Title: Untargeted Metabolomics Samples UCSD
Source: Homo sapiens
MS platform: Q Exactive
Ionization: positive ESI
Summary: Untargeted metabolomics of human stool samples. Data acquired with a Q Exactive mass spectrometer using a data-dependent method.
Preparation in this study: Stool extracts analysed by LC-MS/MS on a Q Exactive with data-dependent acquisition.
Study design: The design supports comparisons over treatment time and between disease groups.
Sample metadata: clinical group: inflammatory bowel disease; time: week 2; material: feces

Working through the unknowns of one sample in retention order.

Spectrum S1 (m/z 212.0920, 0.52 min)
87.0442 (57, C4H7O2+), 89.0420 (13), 124.0760 (13, C7H10NO+ (C3H4O3 lost)), 125.0712 (12), 126.0553 (70, C6H8NO2+ (C4H6O2 lost)), 166.0866 (13, C9H12NO2+ (CH2O2 lost)), 166.0977 (13), 167.0816 (11), 170.0809 (26, C8H12NO3+ (C2H2O lost)), 185.1037 (32), 195.0770 (31), 195.1132 (16), 196.0975 (12), 212.0922 (100, C10H14NO4+ precursor)
Result: Tentative composition C10H14NO4+. Confidence 0.78.

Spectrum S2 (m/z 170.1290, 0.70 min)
70.0654 (14, C4H8N+), 88.9525 (8), 99.0553 (5, C4H7N2O+ (C4H9N lost)), 111.0554 (18, C5H7N2O+ (C3H9N lost)), 124.0760 (22, C7H10NO+ (CH6N2 lost)), 129.1024 (8, C6H13N2O+ (C2H3N lost)), 130.9667 (11), 138.1029 (100, C7H12N3+ (CH4O lost)), 139.1061 (8), 142.0865 (5), 148.9772 (10), 152.0707 (9), 153.0661 (20), 170.1289 (85, C8H16N3O+ precursor)
Result: Tentative composition C8H16N3O+. Confidence 0.77.

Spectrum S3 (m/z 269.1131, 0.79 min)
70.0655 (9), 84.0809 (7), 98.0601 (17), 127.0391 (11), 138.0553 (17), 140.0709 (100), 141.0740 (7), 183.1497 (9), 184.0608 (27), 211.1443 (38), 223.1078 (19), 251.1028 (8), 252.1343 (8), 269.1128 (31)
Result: Precursor loses CH2O2 to 223.1078, C5H7NO3 to 140.0709. Fragments with one fitting formula: 140.0709 C7H10NO2+, 138.0553 C7H8NO2+, 127.0391 C6H7O3+, 98.0601 C5H8NO+, 84.0809 C5H10N+, 70.0655 C4H8N+.

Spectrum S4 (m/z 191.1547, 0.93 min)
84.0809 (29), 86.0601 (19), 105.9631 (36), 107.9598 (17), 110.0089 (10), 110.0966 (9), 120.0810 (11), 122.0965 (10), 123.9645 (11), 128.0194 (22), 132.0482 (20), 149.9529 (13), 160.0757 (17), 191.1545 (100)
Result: Tentative composition C12H19N2+. The call may need more than this one scan. Some main peaks are unassigned, so the spectrum may be mixed.

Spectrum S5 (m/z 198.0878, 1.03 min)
84.0809 (10, C5H10N+), 106.9921 (7), 125.0028 (7), 128.9509 (17), 130.0866 (7, C6H12NO2+ (C2N2O lost)), 134.0966 (29), 135.0999 (6), 151.0867 (15), 152.0820 (100, C7H10N3O+ (CH2O2 lost)), 153.0854 (8), 158.0028 (6), 174.9856 (6), 179.0815 (9), 198.0876 (19, C8H12N3O3+ precursor)
Result: Tentative composition C8H12N3O3+. The call may need more than this one scan. Confidence 0.67.
Ranked candidates for C8H11N3O3 [M+H]+: N-Acetylhistidine, CC(=O)NC(Cc1cnc[nH]1)C(=O)O (19%); not listed (81%)

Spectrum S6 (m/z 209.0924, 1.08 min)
72.0811 (4, C4H10N+), 87.0441 (25, C4H7O2+), 123.0555 (30, C6H7N2O+ (C4H6O2 lost)), 140.0345 (21, C6H6NO3+ (C4H7N lost)), 148.0396 (4, C8H6NO2+ (C2H7NO lost)), 149.1076 (6), 151.0391 (3, C8H7O3+ (C2H6N2 lost)), 162.0550 (5, C9H8NO2+ (CH5NO lost)), 166.0864 (3, C9H12NO2+ (HNCO lost)), 191.0792 (5), 191.1179 (3), 192.1024 (6), 194.0455 (4), 209.0923 (100, C10H13N2O3+ precursor)
Result: Tentatively Allobarbital, C=CCC1(CC=C)C(=O)NC(=O)NC1=O (C10H12N2O3, [M+H]+). Confidence 0.56.
Ranked candidates for C10H12N2O3 [M+H]+: Allobarbital, C=CCC1(CC=C)C(=O)NC(=O)NC1=O (56%); not listed (44%)

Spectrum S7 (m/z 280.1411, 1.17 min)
99.0441 (3), 117.0548 (8, C5H9O3+), 120.0810 (11, C8H10N+), 164.0932 (100, C7H10N5+), 165.0966 (7), 166.0864 (7, C9H12NO2+), 280.1408 (12, C12H18N5O3+ precursor)
Result: Tentatively N6-Ethyl-deoxyadenosine, CCNc1ncnc2c1ncn2C1CC(O)C(CO)O1 (C12H17N5O3, [M+H]+). Likely class: Purine nucleosides. Confidence 0.51.
Ranked candidates for C12H17N5O3 [M+H]+: N6-Ethyl-deoxyadenosine, CCNc1ncnc2c1ncn2C1CC(O)C(CO)O1 (51%); not listed (49%)

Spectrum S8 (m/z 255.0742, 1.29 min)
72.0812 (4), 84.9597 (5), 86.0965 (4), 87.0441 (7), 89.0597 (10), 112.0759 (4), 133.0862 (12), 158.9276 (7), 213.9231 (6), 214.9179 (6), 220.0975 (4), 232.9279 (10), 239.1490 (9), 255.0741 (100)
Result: Fragments with one fitting formula: 133.0862 C6H13O3+, 112.0759 C6H10NO+, 89.0597 C4H9O2+, 87.0441 C4H7O2+, 86.0965 C5H12N+, 72.0812 C4H10N+. Possible markers: 133.0862 (polyethylene glycol unit), 89.0597 (polyethylene glycol unit), 86.0965 (leucine or isoleucine immonium).

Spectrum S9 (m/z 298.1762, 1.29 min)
70.0656 (19, C4H8N+), 84.0810 (18, C5H10N+), 86.0968 (7, C5H12N+), 87.0445 (7, C4H7O2+), 89.0600 (17), 117.0549 (14, C5H9O3+), 125.0714 (9, C6H9N2O+), 133.0865 (7), 183.0517 (100), 209.1288 (68, C11H17N2O2+ (C3H7NO2 lost)), 226.1558 (22, C11H20N3O2+ (C3H4O2 lost)), 236.1397 (16, C12H18N3O2+ (C2H6O2 lost)), 280.1662 (15, C14H22N3O3+ (H2O lost)), 298.1765 (59, C14H24N3O4+ precursor)
Result: Ion formula C14H24N3O4+; adduct and structure open. Confidence 0.97.
Ranked candidates for C14H23N3O4 [M+H]+: CC(O)C(=O)NC1CCN2C(=O)C(C(C)C)NC(=O)C2C1 (16%); CC(O)C(=O)NCCCCC1NC(=O)C2CCCN2C1=O (in silico) (11%); not listed (73%)

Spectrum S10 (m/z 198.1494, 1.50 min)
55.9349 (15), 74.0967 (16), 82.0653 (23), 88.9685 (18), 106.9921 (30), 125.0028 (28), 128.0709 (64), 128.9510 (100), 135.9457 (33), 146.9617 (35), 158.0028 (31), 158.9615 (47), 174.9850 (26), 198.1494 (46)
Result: Fragments with one fitting formula: 128.0709 C6H10NO2+, 82.0653 C5H8N+, 74.0967 C4H12N+.

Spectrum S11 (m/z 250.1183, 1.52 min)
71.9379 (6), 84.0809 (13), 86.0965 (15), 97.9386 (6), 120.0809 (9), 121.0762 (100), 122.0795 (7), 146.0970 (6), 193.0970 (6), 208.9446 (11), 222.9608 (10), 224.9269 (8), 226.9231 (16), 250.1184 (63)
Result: Precursor loses C5H7NO3 to 121.0762. Fragments with one fitting formula: 146.0970 C10H12N+, 121.0762 C7H9N2+, 120.0809 C8H10N+, 86.0965 C5H12N+, 84.0809 C5H10N+.

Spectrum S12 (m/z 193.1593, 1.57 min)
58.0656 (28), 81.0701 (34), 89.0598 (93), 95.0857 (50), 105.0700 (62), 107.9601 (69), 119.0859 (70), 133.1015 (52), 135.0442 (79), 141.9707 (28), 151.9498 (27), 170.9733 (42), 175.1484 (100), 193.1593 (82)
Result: Ion formula C13H21O+; adduct and structure open. May be an in-source fragment.

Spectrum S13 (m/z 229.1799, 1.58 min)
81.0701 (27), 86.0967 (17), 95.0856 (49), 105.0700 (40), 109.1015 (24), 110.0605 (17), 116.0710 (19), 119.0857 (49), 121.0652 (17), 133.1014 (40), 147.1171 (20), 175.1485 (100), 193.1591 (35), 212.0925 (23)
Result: Precursor loses 2 H2O to 193.1591, 3 H2O to 175.1485. Fragments with one fitting formula: 109.1015 C8H13+, 95.0856 C7H11+, 81.0701 C6H9+.

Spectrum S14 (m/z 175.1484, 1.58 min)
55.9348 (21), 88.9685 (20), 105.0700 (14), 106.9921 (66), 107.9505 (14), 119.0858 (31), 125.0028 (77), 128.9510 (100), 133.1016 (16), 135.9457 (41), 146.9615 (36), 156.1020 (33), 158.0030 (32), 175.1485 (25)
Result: Ion formula C13H19+; adduct and structure open. May be an in-source fragment. Some main peaks are unassigned, so the spectrum may be mixed.

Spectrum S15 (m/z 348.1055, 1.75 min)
86.0965 (3, C5H12N+), 91.8906 (2), 116.0711 (1, C5H10NO2+), 202.8865 (2), 228.0634 (5, C11H11NNaO3+), 252.1390 (2), 258.0740 (13, C12H13NNaO4+ (C3H6O3 lost)), 259.0770 (2), 270.0739 (4, C13H13NNaO4+ (C2H6O3 lost)), 287.1015 (2), 288.0843 (24, C13H15NNaO5+ (C2H4O2 lost)), 289.0873 (4), 330.0948 (3, C15H17NNaO6+ (H2O lost)), 348.1054 (100, C15H19NNaO7+ precursor)
Result: Ion C15H19NNaO7+, likely [M+Na]+ of C15H19NO7; structure open. Confidence 0.89.
